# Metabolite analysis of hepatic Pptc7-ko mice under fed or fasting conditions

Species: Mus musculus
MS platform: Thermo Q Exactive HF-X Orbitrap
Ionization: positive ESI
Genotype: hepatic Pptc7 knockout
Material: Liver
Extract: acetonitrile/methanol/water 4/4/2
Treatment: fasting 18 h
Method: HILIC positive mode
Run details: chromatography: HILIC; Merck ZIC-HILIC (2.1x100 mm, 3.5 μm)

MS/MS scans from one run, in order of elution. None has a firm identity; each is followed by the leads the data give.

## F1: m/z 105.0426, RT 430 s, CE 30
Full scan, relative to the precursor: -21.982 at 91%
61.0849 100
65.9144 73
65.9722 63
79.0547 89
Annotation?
The ion is C4H6N2Na+. This ion alone may not settle the call.

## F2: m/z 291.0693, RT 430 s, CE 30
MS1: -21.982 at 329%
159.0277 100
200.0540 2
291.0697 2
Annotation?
Precursor loses C5H8O4 to 159.0277. [M+Na]+ of C10H12N4O5; best candidate, uncertain: Inosine, O=c1nc[nH]c2c1ncn2C1OC(CO)C(O)C1O. This ion alone may not settle the call. Confidence 0.69.

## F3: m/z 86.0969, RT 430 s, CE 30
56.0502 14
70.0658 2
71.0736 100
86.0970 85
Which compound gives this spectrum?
Best ion formula, uncertain: C5H12N+. Possibly formed in the source. Confidence 0.84.

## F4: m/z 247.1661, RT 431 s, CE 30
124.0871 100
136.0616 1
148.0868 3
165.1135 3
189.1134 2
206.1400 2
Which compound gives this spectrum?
Best ion formula, uncertain: C12H19N6+. Confidence 0.74.

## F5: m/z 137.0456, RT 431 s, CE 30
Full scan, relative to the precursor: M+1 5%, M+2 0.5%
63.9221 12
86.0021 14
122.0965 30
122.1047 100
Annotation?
Best ion formula, uncertain: C5H5N4O+. Much of the strong signal is not assigned to this ion.

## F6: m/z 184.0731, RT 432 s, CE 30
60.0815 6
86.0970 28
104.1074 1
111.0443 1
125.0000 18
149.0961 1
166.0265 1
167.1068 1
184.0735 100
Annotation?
Precursor loses C3H9N to 125.0000, H3PO4 to 86.0970. The ion is C5H15NO4P+. Confidence 1.00.
Structure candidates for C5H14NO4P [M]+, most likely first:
  Phosphocholine, C[N+](C)(C)CCOP(=O)([O-])O, p=0.48
  not listed, p=0.52

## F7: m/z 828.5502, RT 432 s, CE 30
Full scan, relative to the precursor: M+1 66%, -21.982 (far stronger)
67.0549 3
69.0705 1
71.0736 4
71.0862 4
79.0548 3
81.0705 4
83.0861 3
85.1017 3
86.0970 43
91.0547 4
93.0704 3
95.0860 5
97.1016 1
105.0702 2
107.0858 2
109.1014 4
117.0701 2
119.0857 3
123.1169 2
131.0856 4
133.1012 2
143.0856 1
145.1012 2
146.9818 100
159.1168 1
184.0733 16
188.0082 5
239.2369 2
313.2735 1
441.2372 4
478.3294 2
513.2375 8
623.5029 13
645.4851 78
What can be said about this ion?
Likely formula C46H80NO8P ([M+Na]+, ion C46H80NNaO8P+). Likely class: Glycerophospholipids. Confidence 0.88.

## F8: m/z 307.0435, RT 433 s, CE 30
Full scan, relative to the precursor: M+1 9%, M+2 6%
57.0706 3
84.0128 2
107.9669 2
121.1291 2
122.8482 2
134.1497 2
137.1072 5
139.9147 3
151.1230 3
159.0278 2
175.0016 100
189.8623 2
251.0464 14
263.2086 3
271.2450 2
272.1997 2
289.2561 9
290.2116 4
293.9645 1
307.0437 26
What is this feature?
Precursor loses C5H8O4 to 175.0016. [M+K]+ of C10H12N4O5; best candidate, uncertain: Inosine, O=c1nc[nH]c2c1ncn2C1OC(CO)C(O)C1O. This ion alone may not settle the call. Confidence 0.69.

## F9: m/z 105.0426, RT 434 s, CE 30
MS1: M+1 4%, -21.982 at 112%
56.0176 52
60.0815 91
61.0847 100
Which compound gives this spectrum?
Best ion formula, uncertain: C4H6N2Na+. This ion alone may not settle the call.

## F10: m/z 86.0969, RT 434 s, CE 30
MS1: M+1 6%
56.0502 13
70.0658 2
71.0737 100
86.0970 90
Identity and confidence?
Best ion formula, uncertain: C5H12N+. Possibly formed in the source. Confidence 0.84.

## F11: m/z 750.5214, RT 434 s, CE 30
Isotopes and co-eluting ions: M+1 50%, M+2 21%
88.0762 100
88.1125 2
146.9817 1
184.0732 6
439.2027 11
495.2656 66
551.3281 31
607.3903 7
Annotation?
By mass alone: 88.0762 C4H10NO+. Tentative formulas, best first: C46H73NO5P+ (score 0.10, explains 97%). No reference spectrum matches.

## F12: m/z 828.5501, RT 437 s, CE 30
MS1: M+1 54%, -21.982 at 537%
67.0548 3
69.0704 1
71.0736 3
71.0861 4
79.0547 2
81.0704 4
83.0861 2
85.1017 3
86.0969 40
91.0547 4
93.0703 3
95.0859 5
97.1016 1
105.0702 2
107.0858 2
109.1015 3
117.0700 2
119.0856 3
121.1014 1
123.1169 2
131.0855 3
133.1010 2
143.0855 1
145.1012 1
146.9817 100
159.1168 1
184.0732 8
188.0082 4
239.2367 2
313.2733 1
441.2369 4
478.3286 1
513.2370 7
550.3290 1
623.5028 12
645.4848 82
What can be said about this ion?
Likely formula C46H80NO8P ([M+Na]+, ion C46H80NNaO8P+). Confidence 0.88.

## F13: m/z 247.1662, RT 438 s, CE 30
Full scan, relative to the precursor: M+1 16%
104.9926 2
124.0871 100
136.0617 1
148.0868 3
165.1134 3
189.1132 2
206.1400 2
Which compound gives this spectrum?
Best ion formula, uncertain: C12H19N6+. Confidence 0.74.

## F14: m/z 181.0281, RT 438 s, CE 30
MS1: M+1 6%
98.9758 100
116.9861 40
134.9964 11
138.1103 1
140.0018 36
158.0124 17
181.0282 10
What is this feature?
Reads as calcium adduct ion (CaC6H9N2O2+). Confidence 0.89.

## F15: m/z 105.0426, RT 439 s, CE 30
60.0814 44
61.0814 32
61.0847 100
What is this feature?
The ion is C4H6N2Na+. This ion alone may not settle the call. The spectrum may be mixed.

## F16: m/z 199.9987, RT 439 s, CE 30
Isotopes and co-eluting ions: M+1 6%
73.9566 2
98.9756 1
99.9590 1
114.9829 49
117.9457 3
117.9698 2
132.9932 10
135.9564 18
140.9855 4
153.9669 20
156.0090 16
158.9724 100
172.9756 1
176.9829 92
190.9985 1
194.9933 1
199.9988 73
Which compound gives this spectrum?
Likely inorganic or metal-containing ion. Confidence 0.80.
